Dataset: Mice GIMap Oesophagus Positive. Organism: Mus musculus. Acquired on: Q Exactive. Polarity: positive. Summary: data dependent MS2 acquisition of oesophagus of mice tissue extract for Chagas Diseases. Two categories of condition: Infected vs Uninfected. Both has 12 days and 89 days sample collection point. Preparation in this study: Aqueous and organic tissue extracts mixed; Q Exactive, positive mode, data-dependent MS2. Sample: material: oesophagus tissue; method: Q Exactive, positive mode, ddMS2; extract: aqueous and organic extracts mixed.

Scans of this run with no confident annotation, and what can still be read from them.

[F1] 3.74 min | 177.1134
164.040, 17
162.102, 12
138.103, 20 [C7H12N3+ (loss of C2HN)]
137.082, 100 [C6H9N4+ (loss of C3H4)]
136.087, 18 [C7H10N3+ (loss of C2H3N)]
136.022, 10
120.056, 11 [C6H6N3+ (loss of C3H7N)]
110.071, 14 [C5H8N3+ (loss of C4H5N)]
97.076, 11 [C5H9N2+ (loss of C4H4N2)]
97.040, 11
95.060, 39 [C5H7N2+ (loss of C4H6N2)]
81.070, 10 [C6H9+ (loss of C3H4N4)]
68.050, 18 [C4H6N+]
56.013, 10
Annotation: Best ion formula, uncertain: C9H13N4+. This scan alone may not settle the call. Confidence 0.86.

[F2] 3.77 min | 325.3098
293.284, 48 [C20H37O+ (loss of CH4O)]
293.211, 100
284.295, 73
275.274, 58 [C20H35+ (loss of CH6O2)]
97.101, 52 [C7H13+]
95.086, 49 [C7H11+]
93.070, 42 [C7H9+]
83.086, 61 [C6H11+]
81.070, 58 [C6H9+]
71.086, 50 [C5H11+]
69.070, 97 [C5H9+]
67.054, 46 [C5H7+]
57.070, 50 [C4H9+]
55.055, 58 [C4H7+]
Annotation: Ion formula C21H41O2+; adduct and structure open. Class: Fatty Acyls. Confidence 0.95.

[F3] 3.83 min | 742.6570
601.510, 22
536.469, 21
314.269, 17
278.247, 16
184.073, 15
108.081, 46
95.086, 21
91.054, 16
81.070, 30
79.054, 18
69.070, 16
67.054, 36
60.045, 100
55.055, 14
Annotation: Formula candidates: C44H88NO7+, score 0.83. The first would be C44H87NO7 as [M+H]+. Under C44H88NO7+: fragment formulas: 314.269 C18H36NO3+, 278.247 C18H32NO+, 108.081 C7H10N+, 95.086 C7H11+, 91.054 C7H7+, 81.070 C6H9+, 79.054 C6H7+, 69.070 C5H9+, 67.054 C5H7+, 60.045 C2H6NO+, 55.055 C4H7+.

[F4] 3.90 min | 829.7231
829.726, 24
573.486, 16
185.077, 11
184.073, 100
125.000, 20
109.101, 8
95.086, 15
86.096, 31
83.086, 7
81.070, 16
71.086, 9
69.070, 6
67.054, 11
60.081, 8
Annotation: Small ions: 109.101 C8H13+, 95.086 C7H11+, 86.096 C5H12N+, 83.086 C6H11+, 81.070 C6H9+, 71.086 C5H11+, 69.070 C5H9+, 67.054 C5H7+, 60.081 C3H10N+.

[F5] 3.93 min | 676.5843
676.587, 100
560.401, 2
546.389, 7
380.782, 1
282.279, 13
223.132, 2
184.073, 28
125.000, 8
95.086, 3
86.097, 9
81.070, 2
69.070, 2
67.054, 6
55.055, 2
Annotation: Small ions: 95.086 C7H11+, 86.097 C5H12N+, 81.070 C6H9+, 69.070 C5H9+, 67.054 C5H7+, 55.055 C4H7+.

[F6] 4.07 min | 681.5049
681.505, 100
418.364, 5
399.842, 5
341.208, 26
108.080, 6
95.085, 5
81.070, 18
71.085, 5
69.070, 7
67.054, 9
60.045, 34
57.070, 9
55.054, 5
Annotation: Small ions: 95.085 C7H11+, 81.070 C6H9+, 71.085 C5H11+, 69.070 C5H9+, 67.054 C5H7+, 60.045 C2H6NO+, 57.070 C4H9+, 55.054 C4H7+. Formula candidates: C38H69N2O8+, score 0.45.

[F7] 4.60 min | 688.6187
688.614, 30 [precursor]
320.331, 5 [C22H42N+]
310.312, 10
292.300, 100 [C20H38N+]
280.300, 6 [C19H38N+]
96.081, 4 [C6H10N+]
95.086, 5 [C7H11+]
82.065, 22 [C5H8N+]
81.070, 5 [C6H9+]
79.054, 4 [C6H7+]
67.055, 7 [C5H7+]
57.070, 4 [C4H9+]
56.050, 5 [C3H6N+]
55.054, 4 [C4H7+]
Annotation: Likely the lipid Cer 42:1;O3 (C42H83NO4, [M+Na]+). This ion alone may not settle the call. Confidence 0.70.

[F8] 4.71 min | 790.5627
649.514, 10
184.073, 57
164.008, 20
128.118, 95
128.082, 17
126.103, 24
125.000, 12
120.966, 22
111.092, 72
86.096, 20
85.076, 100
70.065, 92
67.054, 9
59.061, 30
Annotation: Small ions: 128.118 C6H14N3+, 128.082 C5H10N3O+, 126.103 C6H12N3+, 111.092 C6H11N2+, 86.096 C5H12N+, 85.076 C4H9N2+, 70.065 C4H8N+, 67.054 C5H7+, 59.061 C2H7N2+.

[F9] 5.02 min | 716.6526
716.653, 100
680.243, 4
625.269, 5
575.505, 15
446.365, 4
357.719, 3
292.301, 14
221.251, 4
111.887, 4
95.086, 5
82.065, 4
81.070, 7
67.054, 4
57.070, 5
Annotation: Ion formula C44H87NNaO4+; adduct and structure open. This ion alone may not settle the call.

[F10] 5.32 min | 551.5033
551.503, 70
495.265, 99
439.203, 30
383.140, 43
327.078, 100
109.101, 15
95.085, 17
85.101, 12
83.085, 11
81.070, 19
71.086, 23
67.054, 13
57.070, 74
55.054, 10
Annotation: Ion formula C35H67O4+; adduct and structure open. This scan alone may not settle the call.

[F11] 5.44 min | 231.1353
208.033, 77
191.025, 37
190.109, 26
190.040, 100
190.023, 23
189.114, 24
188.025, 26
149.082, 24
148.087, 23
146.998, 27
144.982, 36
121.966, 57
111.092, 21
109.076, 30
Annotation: Small ions: 149.082 C7H9N4+, 148.087 C8H10N3+, 111.092 C6H11N2+, 109.076 C6H9N2+.

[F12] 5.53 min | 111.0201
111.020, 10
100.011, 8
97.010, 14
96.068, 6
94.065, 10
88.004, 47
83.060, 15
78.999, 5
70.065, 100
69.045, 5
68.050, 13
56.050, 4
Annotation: Unassigned.

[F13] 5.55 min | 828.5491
828.547, 9 [precursor]
769.478, 21 [C43H71NaO8P+ (loss of C3H9N)]
645.484, 54
184.073, 53
146.982, 67 [C2H5NaO4P+]
125.000, 16
95.086, 14 [C7H11+]
93.070, 10 [C7H9+]
91.054, 22 [C7H7+]
86.096, 100 [C5H12N+]
81.070, 16 [C6H9+]
79.054, 11 [C6H7+]
71.073, 17
67.054, 18 [C5H7+]
Annotation: C46H80NNaO8P+; most likely C46H80NO8P as [M+Na]+. No structure assigned. Confidence 0.85.

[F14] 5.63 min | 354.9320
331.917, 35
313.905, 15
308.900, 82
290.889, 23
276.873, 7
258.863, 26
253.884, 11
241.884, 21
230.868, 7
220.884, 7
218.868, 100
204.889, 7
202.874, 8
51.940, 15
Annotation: Likely inorganic or metal-containing ion. Confidence 0.80.

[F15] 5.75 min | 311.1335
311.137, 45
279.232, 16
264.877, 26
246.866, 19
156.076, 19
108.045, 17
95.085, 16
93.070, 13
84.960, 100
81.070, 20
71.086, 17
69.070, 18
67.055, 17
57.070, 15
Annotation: Small ions: 156.076 C6H10N3O2+, 108.045 C6H6NO+, 95.085 C7H11+, 93.070 C7H9+, 81.070 C6H9+, 71.086 C5H11+, 69.070 C5H9+, 67.055 C5H7+, 57.070 C4H9+.

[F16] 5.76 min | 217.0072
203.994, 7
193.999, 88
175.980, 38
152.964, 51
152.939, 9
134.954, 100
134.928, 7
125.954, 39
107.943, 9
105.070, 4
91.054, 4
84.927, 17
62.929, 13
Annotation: Likely inorganic or metal-containing ion. Confidence 0.80.

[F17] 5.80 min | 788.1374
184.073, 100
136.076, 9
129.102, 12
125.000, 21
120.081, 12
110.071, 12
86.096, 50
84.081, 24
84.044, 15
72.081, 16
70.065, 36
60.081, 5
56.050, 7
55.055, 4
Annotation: Small ions: 136.076 C8H10NO+, 129.102 C6H13N2O+, 120.081 C8H10N+, 110.071 C5H8N3+, 86.096 C5H12N+, 84.081 C5H10N+, 84.044 C4H6NO+, 72.081 C4H10N+, 70.065 C4H8N+, 60.081 C3H10N+, 56.050 C3H6N+.

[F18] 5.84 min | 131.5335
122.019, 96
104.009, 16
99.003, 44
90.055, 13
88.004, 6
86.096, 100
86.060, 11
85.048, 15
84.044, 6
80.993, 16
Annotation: No annotation.

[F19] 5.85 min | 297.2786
265.252, 67 [C18H33O+ (loss of CH4O)]
247.242, 88 [C18H31+ (loss of CH6O2)]
135.117, 57 [C10H15+]
121.101, 60 [C9H13+]
97.101, 46 [C7H13+]
95.085, 71 [C7H11+]
93.070, 48 [C7H9+]
83.086, 57 [C6H11+]
81.070, 90 [C6H9+]
71.086, 58 [C5H11+]
69.070, 100 [C5H9+]
67.054, 56 [C5H7+]
57.070, 99 [C4H9+]
55.055, 65 [C4H7+]
Annotation: Tentatively the lipid FA 18:1 methyl ester (C19H36O2, [M+H]+). Confidence 0.64.

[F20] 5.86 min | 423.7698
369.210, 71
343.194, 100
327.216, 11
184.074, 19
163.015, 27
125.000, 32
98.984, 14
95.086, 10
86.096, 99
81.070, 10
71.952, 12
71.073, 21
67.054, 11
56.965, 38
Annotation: Small ions: 95.086 C7H11+, 86.096 C5H12N+, 81.070 C6H9+, 67.054 C5H7+.

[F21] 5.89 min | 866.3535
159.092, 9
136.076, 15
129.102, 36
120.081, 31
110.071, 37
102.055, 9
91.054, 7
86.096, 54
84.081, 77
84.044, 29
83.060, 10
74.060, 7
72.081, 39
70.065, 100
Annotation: Small ions: 159.092 C10H11N2+, 136.076 C8H10NO+, 129.102 C6H13N2O+, 120.081 C8H10N+, 110.071 C5H8N3+, 102.055 C4H8NO2+, 91.054 C7H7+, 86.096 C5H12N+, 84.081 C5H10N+, 84.044 C4H6NO+, 83.060 C4H7N2+, 74.060 C3H8NO+, 72.081 C4H10N+, 70.065 C4H8N+.

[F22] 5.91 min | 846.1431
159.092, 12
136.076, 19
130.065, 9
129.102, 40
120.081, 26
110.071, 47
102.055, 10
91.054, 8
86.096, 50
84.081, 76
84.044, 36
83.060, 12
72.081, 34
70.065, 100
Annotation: Small ions: 159.092 C10H11N2+, 136.076 C8H10NO+, 130.065 C9H8N+, 129.102 C6H13N2O+, 120.081 C8H10N+, 110.071 C5H8N3+, 102.055 C4H8NO2+, 91.054 C7H7+, 86.096 C5H12N+, 84.081 C5H10N+, 84.044 C4H6NO+, 83.060 C4H7N2+, 72.081 C4H10N+, 70.065 C4H8N+.

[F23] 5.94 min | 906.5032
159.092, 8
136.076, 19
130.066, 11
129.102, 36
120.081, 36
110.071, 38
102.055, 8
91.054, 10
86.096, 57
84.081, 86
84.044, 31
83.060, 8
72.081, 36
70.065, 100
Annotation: Small ions: 159.092 C10H11N2+, 136.076 C8H10NO+, 130.066 C9H8N+, 129.102 C6H13N2O+, 120.081 C8H10N+, 110.071 C5H8N3+, 102.055 C4H8NO2+, 91.054 C7H7+, 86.096 C5H12N+, 84.081 C5H10N+, 84.044 C4H6NO+, 83.060 C4H7N2+, 72.081 C4H10N+, 70.065 C4H8N+.

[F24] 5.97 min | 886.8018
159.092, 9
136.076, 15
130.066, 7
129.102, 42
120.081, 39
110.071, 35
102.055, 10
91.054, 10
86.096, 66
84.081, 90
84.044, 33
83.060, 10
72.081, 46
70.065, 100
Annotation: Small ions: 159.092 C10H11N2+, 136.076 C8H10NO+, 130.066 C9H8N+, 129.102 C6H13N2O+, 120.081 C8H10N+, 110.071 C5H8N3+, 102.055 C4H8NO2+, 91.054 C7H7+, 86.096 C5H12N+, 84.081 C5H10N+, 84.044 C4H6NO+, 83.060 C4H7N2+, 72.081 C4H10N+, 70.065 C4H8N+.

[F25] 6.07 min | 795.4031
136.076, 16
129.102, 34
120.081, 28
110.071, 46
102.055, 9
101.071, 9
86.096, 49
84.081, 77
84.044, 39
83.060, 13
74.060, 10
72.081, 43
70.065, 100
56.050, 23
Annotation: Small ions: 136.076 C8H10NO+, 129.102 C6H13N2O+, 120.081 C8H10N+, 110.071 C5H8N3+, 102.055 C4H8NO2+, 101.071 C4H9N2O+, 86.096 C5H12N+, 84.081 C5H10N+, 84.044 C4H6NO+, 83.060 C4H7N2+, 74.060 C3H8NO+, 72.081 C4H10N+, 70.065 C4H8N+, 56.050 C3H6N+.

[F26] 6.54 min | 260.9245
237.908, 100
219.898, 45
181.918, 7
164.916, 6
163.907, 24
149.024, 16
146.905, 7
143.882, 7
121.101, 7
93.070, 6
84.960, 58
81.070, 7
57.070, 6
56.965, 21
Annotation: Likely inorganic or metal-containing ion. Confidence 0.80.
